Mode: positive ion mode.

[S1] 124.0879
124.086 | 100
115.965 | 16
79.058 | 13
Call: Ion formula C6H10N3+; adduct and structure open. This scan alone may not settle the call. RT 5.5 min.

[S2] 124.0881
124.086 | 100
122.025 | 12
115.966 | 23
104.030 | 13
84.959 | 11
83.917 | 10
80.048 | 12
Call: Ion formula C6H10N3+; adduct and structure open. This scan alone may not settle the call. RT 5.5 min.

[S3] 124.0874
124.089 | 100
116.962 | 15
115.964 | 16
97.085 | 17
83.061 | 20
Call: Ion formula probably C6H10N3+. RT 5.5 min.

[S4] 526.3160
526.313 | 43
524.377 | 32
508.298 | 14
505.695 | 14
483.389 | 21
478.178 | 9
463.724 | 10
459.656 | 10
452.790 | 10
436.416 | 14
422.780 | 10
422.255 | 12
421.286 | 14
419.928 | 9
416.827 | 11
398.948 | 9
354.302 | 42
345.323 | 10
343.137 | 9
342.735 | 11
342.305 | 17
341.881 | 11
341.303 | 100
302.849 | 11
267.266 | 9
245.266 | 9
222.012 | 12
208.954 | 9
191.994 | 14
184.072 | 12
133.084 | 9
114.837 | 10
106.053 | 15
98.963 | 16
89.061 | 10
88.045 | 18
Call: Tentatively the lipid LPS 18:0 (C24H48NO9P, [M+H]+). RT 5.5 min.
Peak assignments: 133.084 C6H13O3+; 184.072 C5H15NO4P+; 267.266 C18H35O+; 341.303 C21H41O3+; 354.302 C21H40NO3+; 422.255 C23H36NO6+; 508.298 C24H47NO8P+ (H2O lost); 526.313 precursor

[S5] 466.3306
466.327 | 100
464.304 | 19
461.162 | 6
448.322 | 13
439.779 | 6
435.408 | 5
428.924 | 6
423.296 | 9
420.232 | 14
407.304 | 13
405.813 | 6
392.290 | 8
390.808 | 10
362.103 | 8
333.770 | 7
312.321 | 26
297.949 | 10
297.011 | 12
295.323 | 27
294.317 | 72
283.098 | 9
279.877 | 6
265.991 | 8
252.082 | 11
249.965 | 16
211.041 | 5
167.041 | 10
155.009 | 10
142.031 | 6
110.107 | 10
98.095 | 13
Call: Tentatively the lipid LPE O-18:1 (C23H48NO6P, [M+H]+). RT 5.6 min.

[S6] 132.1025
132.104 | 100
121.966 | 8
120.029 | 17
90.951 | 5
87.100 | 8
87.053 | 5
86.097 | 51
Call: Neutral losses: CH2O2 to 86.097. Low-mass fragments fit 86.097 C5H12N+. Commonly read as 86.097 (leucine or isoleucine immonium), though other structures fit. RT 5.8 min.

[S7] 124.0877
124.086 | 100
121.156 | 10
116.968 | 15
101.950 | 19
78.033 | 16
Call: Ion formula probably C6H10N3+. This scan alone may not settle the call. RT 6.1 min.

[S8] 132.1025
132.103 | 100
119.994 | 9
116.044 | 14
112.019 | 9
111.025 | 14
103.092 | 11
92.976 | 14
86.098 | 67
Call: Likely formula C6H13NO2 ([M+H]+, ion C6H14NO2+). RT 6.4 min.

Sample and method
Species: Mus musculus
Instrument: maXis
Health: autism spectrum disorder model
Title: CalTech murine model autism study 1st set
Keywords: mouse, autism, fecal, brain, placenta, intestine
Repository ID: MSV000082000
